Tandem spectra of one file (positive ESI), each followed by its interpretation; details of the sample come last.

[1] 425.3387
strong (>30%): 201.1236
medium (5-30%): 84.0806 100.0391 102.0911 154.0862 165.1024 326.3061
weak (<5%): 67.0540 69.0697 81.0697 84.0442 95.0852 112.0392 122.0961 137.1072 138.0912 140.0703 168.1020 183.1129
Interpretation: Ion formula probably C24H45N2O4+. Elutes at 547 s.
Peaks: 84.0806 = C5H10N+; 95.0852 = C7H11+; 100.0391 = C4H6NO2+; 102.0911 = C5H12NO+; 137.1072 = C8H13N2+; 138.0912 = C8H12NO+; 154.0862 = C8H12NO2+; 165.1024 = C9H13N2O+; 201.1236 = C9H17N2O3+; 326.3061 = C20H40NO2+ (loss of C4H5NO2)

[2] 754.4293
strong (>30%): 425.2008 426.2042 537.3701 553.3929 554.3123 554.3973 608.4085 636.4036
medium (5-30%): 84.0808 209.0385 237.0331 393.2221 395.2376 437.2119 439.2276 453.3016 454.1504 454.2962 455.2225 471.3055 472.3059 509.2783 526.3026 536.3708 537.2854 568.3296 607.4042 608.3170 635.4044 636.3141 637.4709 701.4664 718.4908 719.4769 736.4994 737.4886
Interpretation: By mass alone: 84.0808 C5H10N+. Tentative formulas, best first: C41H60N3O10+, score 0.11. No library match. Elutes at 524 s.

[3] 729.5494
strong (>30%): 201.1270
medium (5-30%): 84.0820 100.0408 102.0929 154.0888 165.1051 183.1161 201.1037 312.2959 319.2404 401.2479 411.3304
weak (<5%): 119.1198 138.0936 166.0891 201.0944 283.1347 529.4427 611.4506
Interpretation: Tentatively CCCCCCCCCCCCCC(=O)N(O)CCCCCNC(=O)CCC(=O)N(O)CCCCCNC(=O)CCC(=O)N(O)CCCCCN or a related isomer (C37H72N6O8, [M+H]+). Elutes at 539 s.
Peaks: 183.1161 = C14H15+; 201.1270 = C14H17O+; 401.2479 = C28H33O2+; 411.3304 = C17H43N6O5+

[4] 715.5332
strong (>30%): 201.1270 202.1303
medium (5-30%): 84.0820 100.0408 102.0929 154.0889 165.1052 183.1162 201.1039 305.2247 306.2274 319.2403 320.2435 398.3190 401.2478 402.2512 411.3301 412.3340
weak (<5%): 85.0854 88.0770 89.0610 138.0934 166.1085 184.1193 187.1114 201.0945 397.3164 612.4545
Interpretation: Ion formula probably C36H71N6O8+. Elutes at 538 s.

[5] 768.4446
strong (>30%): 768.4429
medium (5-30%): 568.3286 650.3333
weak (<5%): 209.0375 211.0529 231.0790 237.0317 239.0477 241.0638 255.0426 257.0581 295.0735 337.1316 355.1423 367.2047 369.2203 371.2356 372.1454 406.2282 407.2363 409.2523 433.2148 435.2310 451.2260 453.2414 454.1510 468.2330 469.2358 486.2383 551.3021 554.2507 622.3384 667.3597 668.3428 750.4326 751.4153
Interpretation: Neutral losses: NH3 to 751.4153, H2O to 750.4326. Formula: undetermined. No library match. Elutes at 521 s.

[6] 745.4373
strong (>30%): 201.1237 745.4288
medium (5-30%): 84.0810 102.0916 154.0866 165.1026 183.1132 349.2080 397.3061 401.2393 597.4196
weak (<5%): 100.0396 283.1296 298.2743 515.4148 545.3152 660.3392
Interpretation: By mass alone: 165.1026 C9H13N2O+, 154.0866 C8H12NO2+, 102.0916 C5H12NO+, 84.0810 C5H10N+. Formula: undetermined. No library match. Elutes at 534 s.

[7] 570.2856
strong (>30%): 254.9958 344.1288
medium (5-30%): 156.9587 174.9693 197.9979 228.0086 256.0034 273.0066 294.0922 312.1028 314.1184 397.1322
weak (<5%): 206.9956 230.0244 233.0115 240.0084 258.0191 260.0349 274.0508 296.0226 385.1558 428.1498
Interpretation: Tentative formulas, best first: C27H44N3O8S+, score 0.23. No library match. Elutes at 515 s.

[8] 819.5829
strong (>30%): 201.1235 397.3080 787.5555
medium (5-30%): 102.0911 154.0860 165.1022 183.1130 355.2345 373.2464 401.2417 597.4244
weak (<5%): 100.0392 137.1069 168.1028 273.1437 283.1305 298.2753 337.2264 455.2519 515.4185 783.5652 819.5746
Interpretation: Neutral losses: CH4O to 787.5555. By mass alone: 165.1022 C9H13N2O+, 102.0911 C5H12NO+. Formula: undetermined. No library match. Elutes at 523 s.

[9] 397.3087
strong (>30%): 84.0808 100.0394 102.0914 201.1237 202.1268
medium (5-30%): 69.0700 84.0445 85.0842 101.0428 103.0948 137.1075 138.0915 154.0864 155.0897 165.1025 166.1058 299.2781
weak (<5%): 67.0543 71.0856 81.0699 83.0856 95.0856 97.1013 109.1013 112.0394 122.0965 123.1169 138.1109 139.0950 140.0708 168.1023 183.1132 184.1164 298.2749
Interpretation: Ion formula probably C22H41N2O4+. Elutes at 522 s.
Peaks: 67.0543 = C5H7+; 69.0700 = C5H9+; 84.0445 = C4H6NO+; 84.0808 = C5H10N+; 100.0394 = C4H6NO2+; 102.0914 = C5H12NO+; 112.0394 = C5H6NO2+; 137.1075 = C8H13N2+; 138.0915 = C8H12NO+; 154.0864 = C8H12NO2+; 165.1025 = C9H13N2O+; 201.1237 = C9H17N2O3+

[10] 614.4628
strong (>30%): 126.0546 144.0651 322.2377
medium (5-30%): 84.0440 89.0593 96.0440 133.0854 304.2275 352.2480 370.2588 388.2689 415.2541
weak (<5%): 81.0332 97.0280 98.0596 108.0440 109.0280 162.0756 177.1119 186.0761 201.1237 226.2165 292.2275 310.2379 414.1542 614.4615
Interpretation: Tentative formulas, best first: C34H64NO8+, score 0.70. Under C34H64NO8+: fragment formulas: 388.2689 C20H38NO6+, 370.2588 C20H36NO5+, 352.2480 C20H34NO4+, 322.2377 C19H32NO3+, 304.2275 C19H30NO2+, 186.0761 C8H12NO4+, 144.0651 C6H10NO3+, 126.0546 C6H8NO2+, 109.0280 C6H5O2+, 96.0440 C5H6NO+, 84.0440 C4H6NO+. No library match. Elutes at 528 s.

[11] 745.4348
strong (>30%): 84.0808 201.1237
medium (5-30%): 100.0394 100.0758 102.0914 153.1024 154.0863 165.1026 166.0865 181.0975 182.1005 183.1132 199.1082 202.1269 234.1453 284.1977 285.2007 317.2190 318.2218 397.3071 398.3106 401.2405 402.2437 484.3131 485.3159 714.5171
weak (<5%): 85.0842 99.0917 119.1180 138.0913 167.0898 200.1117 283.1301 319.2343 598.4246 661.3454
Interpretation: By mass alone: 165.1026 C9H13N2O+, 154.0863 C8H12NO2+, 153.1024 C8H13N2O+, 102.0914 C5H12NO+, 100.0758 C5H10NO+, 100.0394 C4H6NO2+, 84.0808 C5H10N+. Commonly read as 84.0808 (lysine or pipecolate immonium), though other structures fit. Formula: undetermined. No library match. Elutes at 520 s.

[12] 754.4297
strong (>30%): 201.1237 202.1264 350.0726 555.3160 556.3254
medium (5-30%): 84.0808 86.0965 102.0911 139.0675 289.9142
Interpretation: By mass alone: 102.0911 C5H12NO+, 86.0965 C5H12N+, 84.0808 C5H10N+. Commonly read as 86.0965 (leucine or isoleucine immonium), 84.0808 (lysine or pipecolate immonium), though other structures fit. Formula: undetermined. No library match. Elutes at 543 s.

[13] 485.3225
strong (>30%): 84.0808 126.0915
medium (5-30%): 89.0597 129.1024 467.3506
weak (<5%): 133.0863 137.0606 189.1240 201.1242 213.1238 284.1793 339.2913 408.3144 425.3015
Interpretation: Ion formula probably C25H45N2O7+. Elutes at 525 s.
Peaks: 84.0808 = C5H10N+; 126.0915 = C7H12NO+; 129.1024 = C6H13N2O+

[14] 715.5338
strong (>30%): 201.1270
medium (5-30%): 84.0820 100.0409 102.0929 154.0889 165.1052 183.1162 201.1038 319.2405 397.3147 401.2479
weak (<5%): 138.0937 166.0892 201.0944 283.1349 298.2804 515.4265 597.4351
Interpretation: Ion formula probably C36H71N6O8+. Elutes at 521 s.
Candidates for C36H70N6O8 [M+H]+, with the chance of each: CC(C)CCCCCCCCCC(=O)N(O)CCCCCNC(=O)CCC(=O)N(O)CCCCCNC(=O)CCC(=O)N(O)CCCCCN (0.11); CCCCCCCCCCCCC(=O)N(O)CCCCCNC(=O)CCC(=O)N(O)CCCCCNC(=O)CCC(=O)N(O)CCCCCN (0.05); other (0.84)
Peaks: 183.1162 = C14H15+; 201.1270 = C14H17O+; 397.3147 = C16H41N6O5+

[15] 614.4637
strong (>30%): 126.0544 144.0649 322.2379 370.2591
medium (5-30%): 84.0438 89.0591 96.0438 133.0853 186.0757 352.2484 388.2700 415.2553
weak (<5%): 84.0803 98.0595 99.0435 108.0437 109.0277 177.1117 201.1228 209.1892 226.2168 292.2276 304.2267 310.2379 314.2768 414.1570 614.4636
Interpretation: Tentative formulas, best first: C34H64NO8+, score 0.82. Under C34H64NO8+: peaks explained: 388.2700 C20H38NO6+, 370.2591 C20H36NO5+, 352.2484 C20H34NO4+, 322.2379 C19H32NO3+, 304.2267 C19H30NO2+, 186.0757 C8H12NO4+, 144.0649 C6H10NO3+, 126.0544 C6H8NO2+, 98.0595 C5H8NO+, 96.0438 C5H6NO+, 84.0438 C4H6NO+. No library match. Elutes at 542 s.

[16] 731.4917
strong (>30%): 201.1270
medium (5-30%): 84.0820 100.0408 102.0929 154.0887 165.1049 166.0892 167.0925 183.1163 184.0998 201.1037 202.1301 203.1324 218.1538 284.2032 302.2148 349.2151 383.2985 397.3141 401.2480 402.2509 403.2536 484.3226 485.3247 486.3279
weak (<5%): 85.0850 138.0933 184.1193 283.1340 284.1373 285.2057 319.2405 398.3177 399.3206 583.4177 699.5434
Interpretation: Ion formula probably C35H67N6O10+. Elutes at 520 s.
Peaks: 183.1163 = C14H15+; 201.1270 = C14H17O+; 218.1538 = C14H20NO+; 283.1340 = C18H19O3+; 285.2057 = C16H29O4+; 383.2985 = C15H39N6O5+; 397.3141 = C16H41N6O5+; 398.3177 = C25H40N3O+; 402.2509 = C21H32N5O3+; 403.2536 = C18H35N4O6+; 484.3226 = C21H46N3O9+

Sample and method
Species: Streptomyces coelicolor
Acquired on: Orbitrap ID-X
Extract: butanol
Method: Orbitrap ID-X LC-MS/MS
Project: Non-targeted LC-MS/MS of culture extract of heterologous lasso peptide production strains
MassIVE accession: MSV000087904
